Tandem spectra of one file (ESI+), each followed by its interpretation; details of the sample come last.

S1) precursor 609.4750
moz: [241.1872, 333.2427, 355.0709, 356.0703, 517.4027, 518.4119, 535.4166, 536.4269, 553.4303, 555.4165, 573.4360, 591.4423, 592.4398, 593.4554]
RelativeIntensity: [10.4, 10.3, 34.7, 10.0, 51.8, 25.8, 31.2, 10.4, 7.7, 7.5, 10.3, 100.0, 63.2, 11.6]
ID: Likely siloxane background ion. A better scan would help confirm this. Estimated probability 0.93. Observed at 7.9 min.

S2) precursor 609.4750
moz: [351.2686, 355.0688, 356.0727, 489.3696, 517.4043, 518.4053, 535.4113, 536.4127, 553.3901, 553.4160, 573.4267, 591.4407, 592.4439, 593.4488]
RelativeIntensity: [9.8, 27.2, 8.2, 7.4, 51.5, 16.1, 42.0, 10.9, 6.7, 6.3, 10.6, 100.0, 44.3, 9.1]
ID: Likely siloxane background ion. A better scan would help confirm this. Estimated probability 0.93. Observed at 7.9 min.

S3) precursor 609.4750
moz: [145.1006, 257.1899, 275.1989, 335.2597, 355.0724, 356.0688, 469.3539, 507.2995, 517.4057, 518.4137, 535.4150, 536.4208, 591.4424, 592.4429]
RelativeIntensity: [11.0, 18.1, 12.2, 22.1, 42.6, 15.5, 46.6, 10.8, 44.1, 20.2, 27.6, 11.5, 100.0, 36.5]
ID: Likely siloxane background ion. A better scan would help confirm this. Estimated probability 0.93. Observed at 8.0 min.

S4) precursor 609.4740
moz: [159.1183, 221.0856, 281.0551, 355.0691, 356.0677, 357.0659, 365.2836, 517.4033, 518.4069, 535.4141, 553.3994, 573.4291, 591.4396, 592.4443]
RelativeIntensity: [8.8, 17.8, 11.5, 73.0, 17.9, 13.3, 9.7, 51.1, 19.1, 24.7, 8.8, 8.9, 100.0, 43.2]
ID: Likely siloxane background ion. Estimated probability 0.95. Observed at 8.6 min.

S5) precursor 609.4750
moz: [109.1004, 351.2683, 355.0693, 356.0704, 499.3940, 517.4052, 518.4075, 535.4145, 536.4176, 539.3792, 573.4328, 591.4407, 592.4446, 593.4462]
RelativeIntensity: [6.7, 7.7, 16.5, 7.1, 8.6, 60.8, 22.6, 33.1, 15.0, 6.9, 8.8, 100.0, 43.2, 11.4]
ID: Likely siloxane background ion. A better scan would help confirm this. Estimated probability 0.93. Observed at 8.7 min.

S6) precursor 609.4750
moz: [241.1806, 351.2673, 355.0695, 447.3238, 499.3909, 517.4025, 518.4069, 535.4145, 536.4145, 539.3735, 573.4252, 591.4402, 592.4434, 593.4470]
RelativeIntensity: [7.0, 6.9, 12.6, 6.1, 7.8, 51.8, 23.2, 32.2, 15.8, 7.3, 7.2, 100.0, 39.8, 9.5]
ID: Likely siloxane background ion. A better scan would help confirm this. Estimated probability 0.93. Observed at 8.7 min.

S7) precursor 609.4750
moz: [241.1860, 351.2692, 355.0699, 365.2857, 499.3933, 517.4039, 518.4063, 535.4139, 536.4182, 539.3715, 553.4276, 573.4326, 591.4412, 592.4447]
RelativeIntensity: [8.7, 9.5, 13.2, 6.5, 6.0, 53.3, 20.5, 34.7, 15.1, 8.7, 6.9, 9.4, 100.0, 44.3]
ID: Likely siloxane background ion. A better scan would help confirm this. Estimated probability 0.93. Observed at 8.7 min.

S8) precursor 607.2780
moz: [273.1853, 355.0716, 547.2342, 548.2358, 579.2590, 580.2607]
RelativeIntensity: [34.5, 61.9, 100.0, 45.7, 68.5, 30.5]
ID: Likely siloxane background ion. A better scan would help confirm this. Estimated probability 0.93. Observed at 9.0 min.

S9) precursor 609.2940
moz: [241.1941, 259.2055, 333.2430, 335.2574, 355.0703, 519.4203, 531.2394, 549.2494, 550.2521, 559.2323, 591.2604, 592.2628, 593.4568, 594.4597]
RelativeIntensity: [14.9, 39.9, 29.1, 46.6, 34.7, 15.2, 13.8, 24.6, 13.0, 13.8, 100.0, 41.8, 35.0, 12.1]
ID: Likely siloxane background ion. A better scan would help confirm this. Estimated probability 0.93. Observed at 9.5 min.

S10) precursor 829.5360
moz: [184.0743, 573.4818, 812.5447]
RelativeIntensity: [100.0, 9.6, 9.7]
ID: Likely siloxane background ion. A better scan would help confirm this. Estimated probability 0.93. Observed at 9.5 min.

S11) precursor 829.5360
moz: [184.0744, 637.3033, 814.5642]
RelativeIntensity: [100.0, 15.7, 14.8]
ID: Likely siloxane background ion. A better scan would help confirm this. Estimated probability 0.93. Observed at 9.5 min.

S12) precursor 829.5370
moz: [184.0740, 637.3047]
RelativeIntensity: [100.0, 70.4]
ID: Likely siloxane background ion. A better scan would help confirm this. Estimated probability 0.93. Observed at 9.6 min.

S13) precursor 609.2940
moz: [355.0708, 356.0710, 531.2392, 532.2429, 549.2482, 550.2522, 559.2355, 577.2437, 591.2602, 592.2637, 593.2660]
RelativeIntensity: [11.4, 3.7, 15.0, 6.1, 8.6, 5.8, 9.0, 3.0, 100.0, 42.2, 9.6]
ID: Likely siloxane background ion. A better scan would help confirm this. Estimated probability 0.88. Observed at 9.7 min.

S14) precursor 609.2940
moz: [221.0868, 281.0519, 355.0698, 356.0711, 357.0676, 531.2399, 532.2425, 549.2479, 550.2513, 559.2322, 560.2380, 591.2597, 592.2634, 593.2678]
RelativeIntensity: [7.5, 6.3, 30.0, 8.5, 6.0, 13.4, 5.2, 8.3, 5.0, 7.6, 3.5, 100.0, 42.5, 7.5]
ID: Likely siloxane background ion. A better scan would help confirm this. Estimated probability 0.86. Observed at 9.7 min.

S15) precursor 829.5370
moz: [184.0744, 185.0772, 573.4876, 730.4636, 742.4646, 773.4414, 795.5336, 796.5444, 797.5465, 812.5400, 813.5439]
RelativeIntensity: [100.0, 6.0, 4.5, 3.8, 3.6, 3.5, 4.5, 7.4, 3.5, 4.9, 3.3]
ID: Likely siloxane background ion. A better scan would help confirm this. Estimated probability 0.93. Observed at 9.7 min.

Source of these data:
Species: Camellia sinensis
Material: green tea
Project: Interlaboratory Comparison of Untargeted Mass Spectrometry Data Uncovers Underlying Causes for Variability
